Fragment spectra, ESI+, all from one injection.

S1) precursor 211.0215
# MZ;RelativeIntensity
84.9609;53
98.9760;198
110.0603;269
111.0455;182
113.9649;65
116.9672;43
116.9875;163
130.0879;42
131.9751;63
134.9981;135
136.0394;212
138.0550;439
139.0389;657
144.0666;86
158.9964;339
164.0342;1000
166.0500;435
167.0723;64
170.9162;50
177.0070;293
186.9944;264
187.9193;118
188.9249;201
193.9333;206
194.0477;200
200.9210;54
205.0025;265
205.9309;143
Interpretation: Composition C7H8NaO6+; not identified further. This ion alone may not settle the call. Much of the strong signal is not assigned to this ion. tR 0.7 min.

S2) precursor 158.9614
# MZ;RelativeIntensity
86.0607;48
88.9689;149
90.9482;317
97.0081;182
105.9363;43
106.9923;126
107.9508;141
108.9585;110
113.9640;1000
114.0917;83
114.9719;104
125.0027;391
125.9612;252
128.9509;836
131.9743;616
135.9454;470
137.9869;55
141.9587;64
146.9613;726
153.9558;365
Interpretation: Likely inorganic or metal-containing ion. tR 0.7 min.

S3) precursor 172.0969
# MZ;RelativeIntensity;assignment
83.0498;113;C5H7O+ (C3H7NO2 lost)
86.0606;46;C4H8NO+ (C4H6O2 lost)
87.0446;1000;C4H7O2+ (C4H7NO lost)
88.0488;49;
89.0715;79;
90.9047;59;
101.0602;137;C5H9O2+ (C3H5NO lost)
111.0094;42;
111.0457;250;
114.0917;46;C6H12NO+ (C2H2O2 lost)
125.9628;69;
129.0548;202;C6H9O3+ (C2H5N lost)
130.9665;105;
131.9300;52;
139.0025;54;
148.9791;256;
149.9405;145;
155.0703;278;C8H11O3+ (NH3 lost)
172.0966;240;precursor
Interpretation: Tentative composition C8H14NO3+. May be an in-source fragment. tR 0.7 min.

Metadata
Source: Zea mays
Mass spectrometer: Q-Exactive
Study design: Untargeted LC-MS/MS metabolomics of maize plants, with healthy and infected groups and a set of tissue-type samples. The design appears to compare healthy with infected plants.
Run details: method: Q-Exactive LC-MS/MS
Data set: 3D-Maize I
Accession: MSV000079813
